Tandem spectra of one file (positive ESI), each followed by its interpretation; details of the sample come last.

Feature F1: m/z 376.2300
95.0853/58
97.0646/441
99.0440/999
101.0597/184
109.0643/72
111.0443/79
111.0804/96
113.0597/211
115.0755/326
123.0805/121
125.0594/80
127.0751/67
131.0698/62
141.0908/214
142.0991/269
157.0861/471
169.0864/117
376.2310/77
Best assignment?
Fragments with one fitting formula: 111.0443 C6H7O2+, 95.0853 C7H11+. RT 0.8 min.

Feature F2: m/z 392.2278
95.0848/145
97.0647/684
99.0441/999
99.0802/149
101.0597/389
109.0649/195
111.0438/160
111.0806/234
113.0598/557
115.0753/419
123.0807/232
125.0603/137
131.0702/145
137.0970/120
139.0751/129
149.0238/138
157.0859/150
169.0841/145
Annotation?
Tentative composition C18H34NO8+. (p = 0.64). RT 0.3 min.
Annotated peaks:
- 157.0859 C8H13O3+
- 149.0238 C8H5O3+
- 139.0751 C8H11O2+
- 137.0970 C9H13O+
- 131.0702 C6H11O3+
- 125.0603 C7H9O2+
- 123.0807 C8H11O+
- 115.0753 C6H11O2+
- 113.0598 C6H9O2+
- 111.0806 C7H11O+
- 111.0438 C6H7O2+
- 109.0649 C7H9O+
- 101.0597 C5H9O2+
- 99.0802 C6H11O+
- 99.0441 C5H7O2+
- 97.0647 C6H9O+
- 95.0848 C7H11+

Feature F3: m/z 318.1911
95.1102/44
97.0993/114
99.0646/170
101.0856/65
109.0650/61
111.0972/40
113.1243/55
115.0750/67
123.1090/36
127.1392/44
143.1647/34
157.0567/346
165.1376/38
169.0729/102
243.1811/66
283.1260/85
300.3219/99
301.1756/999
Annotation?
Ion formula C15H28NO6+; adduct and structure open. This scan alone may not settle the call. Much of the strong signal is not assigned to this ion. RT 0.9 min.

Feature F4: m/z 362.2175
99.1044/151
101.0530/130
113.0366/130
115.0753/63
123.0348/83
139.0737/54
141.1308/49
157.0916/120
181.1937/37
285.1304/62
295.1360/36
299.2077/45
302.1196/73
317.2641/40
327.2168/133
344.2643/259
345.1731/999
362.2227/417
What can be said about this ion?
Ion formula C17H32NO7+; adduct and structure open. This scan alone may not settle the call. Much of the strong signal is not assigned to this ion. RT 0.4 min.

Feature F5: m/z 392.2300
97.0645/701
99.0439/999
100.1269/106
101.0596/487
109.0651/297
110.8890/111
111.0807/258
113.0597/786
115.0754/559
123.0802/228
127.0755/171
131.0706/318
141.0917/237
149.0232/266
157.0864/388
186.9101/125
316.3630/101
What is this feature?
Tentative composition C18H34NO8+. (p = 0.64). RT 0.7 min.
Annotated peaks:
- 157.0864 C8H13O3+
- 149.0232 C8H5O3+
- 141.0917 C8H13O2+
- 131.0706 C6H11O3+
- 127.0755 C7H11O2+
- 123.0802 C8H11O+
- 115.0754 C6H11O2+
- 113.0597 C6H9O2+
- 111.0807 C7H11O+
- 109.0651 C7H9O+
- 101.0596 C5H9O2+
- 99.0439 C5H7O2+
- 97.0645 C6H9O+

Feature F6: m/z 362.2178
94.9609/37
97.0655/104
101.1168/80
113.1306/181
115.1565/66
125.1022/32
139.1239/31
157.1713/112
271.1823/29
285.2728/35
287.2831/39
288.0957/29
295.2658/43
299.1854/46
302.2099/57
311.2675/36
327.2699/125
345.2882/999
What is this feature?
Ion formula C17H32NO7+; adduct and structure open. This scan alone may not settle the call. Much of the strong signal is not assigned to this ion. RT 0.2 min.

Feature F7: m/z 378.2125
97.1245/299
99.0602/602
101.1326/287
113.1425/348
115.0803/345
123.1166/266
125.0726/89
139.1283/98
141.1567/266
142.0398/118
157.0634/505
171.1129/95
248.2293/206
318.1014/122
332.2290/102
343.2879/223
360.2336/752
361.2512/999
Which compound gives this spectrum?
Tentative composition C17H32NO8+. This scan alone may not settle the call. Much of the strong signal is not assigned to this ion. RT 0.6 min.

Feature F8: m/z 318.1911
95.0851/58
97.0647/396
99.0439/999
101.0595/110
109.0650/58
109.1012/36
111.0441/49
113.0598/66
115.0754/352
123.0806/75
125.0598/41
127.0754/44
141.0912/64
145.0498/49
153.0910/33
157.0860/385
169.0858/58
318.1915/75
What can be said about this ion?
Likely formula C15H24O6 ([M+NH4]+, ion C15H28NO6+). (p = 0.87). RT 0.1 min.
Annotated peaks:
- 318.1915 C15H28NO6+ precursor
- 169.0858 C9H13O3+
- 157.0860 C8H13O3+
- 145.0498 C6H9O4+
- 141.0912 C8H13O2+
- 127.0754 C7H11O2+
- 125.0598 C7H9O2+
- 123.0806 C8H11O+
- 115.0754 C6H11O2+
- 113.0598 C6H9O2+
- 111.0441 C6H7O2+
- 109.0650 C7H9O+
- 101.0595 C5H9O2+
- 99.0439 C5H7O2+
- 97.0647 C6H9O+
- 95.0851 C7H11+
Structure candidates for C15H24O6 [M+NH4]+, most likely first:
- CC=COC1C(C2COC(C)(C)O2)OC2OC(C)(C)OC21: 11%
- none of these: 89%

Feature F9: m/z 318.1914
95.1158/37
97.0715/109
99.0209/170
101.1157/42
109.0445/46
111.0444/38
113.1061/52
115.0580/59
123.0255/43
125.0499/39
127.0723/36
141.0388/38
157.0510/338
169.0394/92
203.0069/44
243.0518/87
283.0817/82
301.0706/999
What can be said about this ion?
Ion formula C15H28NO6+; adduct and structure open. This scan alone may not settle the call. Much of the strong signal is not assigned to this ion. RT 0.2 min.

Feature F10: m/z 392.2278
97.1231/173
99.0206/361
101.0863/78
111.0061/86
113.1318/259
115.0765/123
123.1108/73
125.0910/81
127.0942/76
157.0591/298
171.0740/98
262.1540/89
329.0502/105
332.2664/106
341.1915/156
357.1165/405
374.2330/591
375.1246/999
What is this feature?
Fragments with one fitting formula: 113.1318 C8H17+. RT 0.1 min.

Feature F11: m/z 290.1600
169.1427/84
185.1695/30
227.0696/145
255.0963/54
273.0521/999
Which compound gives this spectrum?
Ion formula C13H24NO6+; adduct and structure open. This scan alone may not settle the call. Much of the strong signal is not assigned to this ion. RT 0.5 min.

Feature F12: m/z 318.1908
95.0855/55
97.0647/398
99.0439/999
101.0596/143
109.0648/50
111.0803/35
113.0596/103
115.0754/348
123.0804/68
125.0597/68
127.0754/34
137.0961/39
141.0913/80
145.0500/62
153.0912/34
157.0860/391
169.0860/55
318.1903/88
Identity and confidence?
Likely formula C15H24O6 ([M+NH4]+, ion C15H28NO6+). (p = 0.87). RT 0.6 min.
Annotated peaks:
- 318.1903 C15H28NO6+ precursor
- 169.0860 C9H13O3+
- 157.0860 C8H13O3+
- 145.0500 C6H9O4+
- 141.0913 C8H13O2+
- 125.0597 C7H9O2+
- 123.0804 C8H11O+
- 115.0754 C6H11O2+
- 113.0596 C6H9O2+
- 109.0648 C7H9O+
- 101.0596 C5H9O2+
- 99.0439 C5H7O2+
- 97.0647 C6H9O+
- 95.0855 C7H11+
Structure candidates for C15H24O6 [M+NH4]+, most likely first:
- CC=COC1C(C2COC(C)(C)O2)OC2OC(C)(C)OC21: 11%
- none of these: 89%

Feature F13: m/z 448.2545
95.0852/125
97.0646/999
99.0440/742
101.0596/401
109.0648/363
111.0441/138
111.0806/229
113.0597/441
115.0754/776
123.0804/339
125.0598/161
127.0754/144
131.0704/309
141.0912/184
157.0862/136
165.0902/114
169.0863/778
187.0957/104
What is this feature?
Tentative composition C21H38NO9+. (p = 0.59). RT 0.7 min.
Annotated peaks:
- 187.0957 C9H15O4+
- 169.0863 C9H13O3+
- 165.0902 C10H13O2+
- 157.0862 C8H13O3+
- 141.0912 C8H13O2+
- 131.0704 C6H11O3+
- 127.0754 C7H11O2+
- 125.0598 C7H9O2+
- 123.0804 C8H11O+
- 115.0754 C6H11O2+
- 113.0597 C6H9O2+
- 111.0806 C7H11O+
- 111.0441 C6H7O2+
- 109.0648 C7H9O+
- 101.0596 C5H9O2+
- 99.0440 C5H7O2+
- 97.0646 C6H9O+
- 95.0852 C7H11+

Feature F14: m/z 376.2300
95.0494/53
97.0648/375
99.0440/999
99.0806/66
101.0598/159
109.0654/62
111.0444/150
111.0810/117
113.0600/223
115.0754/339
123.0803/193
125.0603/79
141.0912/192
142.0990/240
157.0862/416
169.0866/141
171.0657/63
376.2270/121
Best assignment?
Formula candidates: C16H35NNaO7+ (97% of fragment height). Top candidate: [M+Na]+ of C16H35NO7. Assuming C16H35NNaO7+: main product ions: 171.0657 C8H11O4+, 169.0866 C9H13O3+, 157.0862 C8H13O3+, 141.0912 C8H13O2+, 125.0603 C7H9O2+, 123.0803 C8H11O+, 115.0754 C6H11O2+, 113.0600 C6H9O2+, 111.0810 C7H11O+, 111.0444 C6H7O2+, 109.0654 C7H9O+, 101.0598 C5H9O2+, 99.0806 C6H11O+, 99.0440 C5H7O2+, 97.0648 C6H9O+, 95.0494 C6H7O+. RT 0.1 min.

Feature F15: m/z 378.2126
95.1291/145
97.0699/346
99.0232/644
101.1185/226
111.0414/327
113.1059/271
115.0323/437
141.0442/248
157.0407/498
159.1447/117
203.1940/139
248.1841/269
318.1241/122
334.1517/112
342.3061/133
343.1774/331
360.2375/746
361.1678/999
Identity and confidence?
Neutral losses: H2O + NH3 to 343.1774. Fragments with one fitting formula: 141.0442 C9H5N2+. RT 0.2 min.

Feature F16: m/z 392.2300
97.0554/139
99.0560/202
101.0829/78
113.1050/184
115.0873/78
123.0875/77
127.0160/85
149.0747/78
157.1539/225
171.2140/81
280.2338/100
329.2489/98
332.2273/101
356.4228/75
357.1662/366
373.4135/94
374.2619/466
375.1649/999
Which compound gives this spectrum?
Fragments with one fitting formula: 115.0873 C5H11N2O+, 99.0560 C4H7N2O+. RT 0.7 min.

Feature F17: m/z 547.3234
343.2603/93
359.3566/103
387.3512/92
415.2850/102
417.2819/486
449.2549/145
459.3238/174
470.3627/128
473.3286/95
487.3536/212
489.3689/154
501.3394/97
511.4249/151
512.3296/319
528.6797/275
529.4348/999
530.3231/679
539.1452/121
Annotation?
Tentative composition C29H48NaO8+. RT 0.5 min.

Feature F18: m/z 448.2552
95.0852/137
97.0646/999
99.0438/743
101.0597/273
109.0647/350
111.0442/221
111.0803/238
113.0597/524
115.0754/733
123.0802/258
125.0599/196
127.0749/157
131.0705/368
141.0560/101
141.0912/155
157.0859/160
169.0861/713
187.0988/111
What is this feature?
Tentative composition C21H38NO9+. (p = 0.59). RT 0.5 min.
Annotated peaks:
- 187.0988 C12H13NO+•
- 169.0861 C9H13O3+
- 157.0859 C8H13O3+
- 141.0912 C8H13O2+
- 131.0705 C6H11O3+
- 127.0749 C7H11O2+
- 125.0599 C7H9O2+
- 123.0802 C8H11O+
- 115.0754 C6H11O2+
- 113.0597 C6H9O2+
- 111.0803 C7H11O+
- 111.0442 C6H7O2+
- 109.0647 C7H9O+
- 101.0597 C5H9O2+
- 99.0438 C5H7O2+
- 97.0646 C6H9O+
- 95.0852 C7H11+

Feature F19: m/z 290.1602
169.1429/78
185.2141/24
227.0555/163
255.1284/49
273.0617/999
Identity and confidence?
Ion formula C13H24NO6+; adduct and structure open. This scan alone may not settle the call. Much of the strong signal is not assigned to this ion. RT 0.8 min.

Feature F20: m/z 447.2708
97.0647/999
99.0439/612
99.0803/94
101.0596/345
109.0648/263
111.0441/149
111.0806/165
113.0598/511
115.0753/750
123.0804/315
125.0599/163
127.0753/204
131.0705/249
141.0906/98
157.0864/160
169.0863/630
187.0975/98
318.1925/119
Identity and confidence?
Fragments with one fitting formula: 157.0864 C8H13O3+, 125.0599 C7H9O2+. Formula candidates: C21H39N2O8+ (100% of fragment height). RT 0.2 min.

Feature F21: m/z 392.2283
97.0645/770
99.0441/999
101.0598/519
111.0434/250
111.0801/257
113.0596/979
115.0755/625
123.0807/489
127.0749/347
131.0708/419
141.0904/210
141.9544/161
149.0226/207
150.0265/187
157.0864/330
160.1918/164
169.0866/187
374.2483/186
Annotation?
Tentative composition C18H34NO8+. (p = 0.64). RT 0.4 min.
Annotated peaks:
- 169.0866 C9H13O3+
- 157.0864 C8H13O3+
- 149.0226 C8H5O3+
- 141.0904 C8H13O2+
- 131.0708 C6H11O3+
- 127.0749 C7H11O2+
- 123.0807 C8H11O+
- 115.0755 C6H11O2+
- 113.0596 C6H9O2+
- 111.0801 C7H11O+
- 111.0434 C6H7O2+
- 101.0598 C5H9O2+
- 99.0441 C5H7O2+
- 97.0645 C6H9O+

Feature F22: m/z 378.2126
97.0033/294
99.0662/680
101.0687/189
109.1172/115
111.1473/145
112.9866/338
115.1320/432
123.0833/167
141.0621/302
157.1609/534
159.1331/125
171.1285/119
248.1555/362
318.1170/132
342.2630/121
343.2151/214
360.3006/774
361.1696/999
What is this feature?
Tentative composition C17H32NO8+. This scan alone may not settle the call. RT 0.8 min.

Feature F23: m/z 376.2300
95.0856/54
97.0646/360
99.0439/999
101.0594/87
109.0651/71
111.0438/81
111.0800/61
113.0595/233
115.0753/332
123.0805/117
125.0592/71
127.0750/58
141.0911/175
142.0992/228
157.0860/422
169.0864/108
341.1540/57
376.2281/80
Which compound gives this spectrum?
Formula candidates: C16H35NNaO7+ (94% of fragment height). Top candidate: [M+Na]+ of C16H35NO7. Assuming C16H35NNaO7+: main product ions: 169.0864 C9H13O3+, 157.0860 C8H13O3+, 141.0911 C8H13O2+, 127.0750 C7H11O2+, 125.0592 C7H9O2+, 123.0805 C8H11O+, 115.0753 C6H11O2+, 113.0595 C6H9O2+, 111.0800 C7H11O+, 111.0438 C6H7O2+, 109.0651 C7H9O+, 101.0594 C5H9O2+, 99.0439 C5H7O2+, 97.0646 C6H9O+, 95.0856 C7H11+. RT 0.5 min.

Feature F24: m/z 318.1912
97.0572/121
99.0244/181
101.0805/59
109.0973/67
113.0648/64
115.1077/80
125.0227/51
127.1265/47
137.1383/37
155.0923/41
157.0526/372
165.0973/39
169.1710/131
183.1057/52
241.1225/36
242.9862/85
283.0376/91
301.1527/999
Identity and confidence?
Ion formula C15H28NO6+; adduct and structure open. This scan alone may not settle the call. RT 0.4 min.

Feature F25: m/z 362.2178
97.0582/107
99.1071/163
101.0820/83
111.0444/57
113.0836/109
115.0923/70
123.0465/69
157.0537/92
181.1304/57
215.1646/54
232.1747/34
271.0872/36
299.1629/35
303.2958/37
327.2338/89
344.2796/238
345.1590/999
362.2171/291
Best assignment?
Ion formula C17H32NO7+; adduct and structure open. This scan alone may not settle the call. Much of the strong signal is not assigned to this ion. RT 0.8 min.

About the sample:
Organism or sample type: Homo sapiens
Instrument: LTQ Velos ETD
Material: blood plasma
Method: LC-MS/MS lipidomics, positive mode
Project: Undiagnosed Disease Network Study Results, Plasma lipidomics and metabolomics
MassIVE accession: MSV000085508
